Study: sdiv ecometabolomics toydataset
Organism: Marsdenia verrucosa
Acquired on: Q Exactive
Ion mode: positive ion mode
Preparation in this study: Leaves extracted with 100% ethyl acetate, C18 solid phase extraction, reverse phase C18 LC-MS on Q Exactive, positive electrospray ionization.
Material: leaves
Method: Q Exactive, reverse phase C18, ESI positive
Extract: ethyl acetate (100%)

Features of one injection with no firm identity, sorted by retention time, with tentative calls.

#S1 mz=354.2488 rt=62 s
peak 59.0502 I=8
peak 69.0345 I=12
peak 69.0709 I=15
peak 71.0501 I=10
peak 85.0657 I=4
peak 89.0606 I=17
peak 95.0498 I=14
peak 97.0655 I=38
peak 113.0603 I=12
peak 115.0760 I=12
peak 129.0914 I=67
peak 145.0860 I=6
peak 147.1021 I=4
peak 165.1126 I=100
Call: Best ion formula, uncertain: C16H36NO7+. Confidence 0.75.
Annotated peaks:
  59.0502 C3H7O+
  69.0345 C4H5O+
  69.0709 C5H9+
  71.0501 C4H7O+
  89.0606 C4H9O2+
  95.0498 C6H7O+
  97.0655 C6H9O+
  113.0603 C6H9O2+
  115.0760 C6H11O2+
  129.0914 C7H13O2+
  145.0860 C7H13O3+
  147.1021 C7H15O3+
  165.1126 C7H17O4+

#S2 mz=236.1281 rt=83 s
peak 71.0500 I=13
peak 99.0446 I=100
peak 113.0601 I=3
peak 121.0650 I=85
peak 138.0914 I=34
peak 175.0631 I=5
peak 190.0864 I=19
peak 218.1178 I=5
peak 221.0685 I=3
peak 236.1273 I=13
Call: Likely N-[2-(4-hydroxyphenyl)ethyl]-4-oxopentanamide, CC(=O)CCC(=O)NCCc1ccc(O)cc1 (C13H17NO3, [M+H]+). Class: Phenols. Confidence 0.79.
Ranked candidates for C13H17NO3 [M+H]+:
  N-[2-(4-hydroxyphenyl)ethyl]-4-oxopentanamide, CC(=O)CCC(=O)NCCc1ccc(O)cc1, p=0.79
  none of these, p=0.21
Annotated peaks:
  71.0500 C4H7O+
  99.0446 C5H7O2+
  121.0650 C8H9O+
  138.0914 C8H12NO+
  190.0864 C11H12NO2+
  218.1178 C13H16NO2+
  236.1273 precursor

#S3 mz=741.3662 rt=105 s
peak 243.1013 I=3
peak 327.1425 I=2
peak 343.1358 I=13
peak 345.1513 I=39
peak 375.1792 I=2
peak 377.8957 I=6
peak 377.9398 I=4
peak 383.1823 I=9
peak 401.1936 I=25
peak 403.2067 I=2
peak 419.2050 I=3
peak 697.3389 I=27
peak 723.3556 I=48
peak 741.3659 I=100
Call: Losses from the precursor: H2O to 723.3556. Candidate ion formulas, none certain: C32H57N2O17+ (score 0.56, explains 82%). The first would be C32H56N2O17 as [M+H]+. Under C32H57N2O17+: fragment formulas: 723.3556 C32H55N2O16+, 697.3389 C30H53N2O16+, 419.2050 C18H31N2O9+, 403.2067 C30H27O+, 401.1936 C18H29N2O8+, 375.1792 C16H27N2O8+, 343.1358 C11H23N2O10+, 327.1425 C11H23N2O9+, 243.1013 C15H15O3+. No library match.
